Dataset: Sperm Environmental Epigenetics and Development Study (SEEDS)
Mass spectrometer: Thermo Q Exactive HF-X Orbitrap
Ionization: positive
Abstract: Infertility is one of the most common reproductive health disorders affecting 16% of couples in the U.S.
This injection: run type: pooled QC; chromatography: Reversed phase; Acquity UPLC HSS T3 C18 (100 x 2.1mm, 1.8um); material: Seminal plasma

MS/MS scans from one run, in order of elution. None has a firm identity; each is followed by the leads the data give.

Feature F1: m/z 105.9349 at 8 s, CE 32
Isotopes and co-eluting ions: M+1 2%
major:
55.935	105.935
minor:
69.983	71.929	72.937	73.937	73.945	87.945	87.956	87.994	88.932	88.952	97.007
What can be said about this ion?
Likely inorganic or metal-containing ion.

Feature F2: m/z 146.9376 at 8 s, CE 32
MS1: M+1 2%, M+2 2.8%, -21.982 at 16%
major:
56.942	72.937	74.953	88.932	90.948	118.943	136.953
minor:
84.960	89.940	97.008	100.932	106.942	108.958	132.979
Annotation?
Likely inorganic or metal-containing ion.

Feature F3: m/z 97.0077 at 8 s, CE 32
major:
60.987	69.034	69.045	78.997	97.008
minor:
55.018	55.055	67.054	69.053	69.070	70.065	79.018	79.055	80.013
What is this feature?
Mass differences fit H2O to 78.997, 2 H2O to 60.987. Formula: undetermined. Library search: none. The spectrum may be mixed.

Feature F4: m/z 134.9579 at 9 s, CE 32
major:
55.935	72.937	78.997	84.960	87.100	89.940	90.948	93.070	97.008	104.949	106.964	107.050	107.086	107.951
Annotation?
Likely inorganic or metal-containing ion. The spectrum may be mixed.

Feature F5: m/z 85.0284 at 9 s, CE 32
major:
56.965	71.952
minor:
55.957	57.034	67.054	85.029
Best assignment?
Best ion formula, uncertain: C4H5O2+. This ion alone may not settle the call. The spectrum may be mixed.

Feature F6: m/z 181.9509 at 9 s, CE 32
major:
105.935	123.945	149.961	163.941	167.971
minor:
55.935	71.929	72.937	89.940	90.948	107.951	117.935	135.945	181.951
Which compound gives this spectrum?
Likely inorganic or metal-containing ion. The spectrum may be mixed.

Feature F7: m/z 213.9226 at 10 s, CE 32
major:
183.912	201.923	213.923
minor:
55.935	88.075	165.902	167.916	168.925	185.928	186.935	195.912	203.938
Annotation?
Likely inorganic or metal-containing ion.

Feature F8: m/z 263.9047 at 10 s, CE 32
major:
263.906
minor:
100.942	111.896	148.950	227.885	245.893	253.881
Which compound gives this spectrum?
Likely inorganic or metal-containing ion. The spectrum may be mixed.
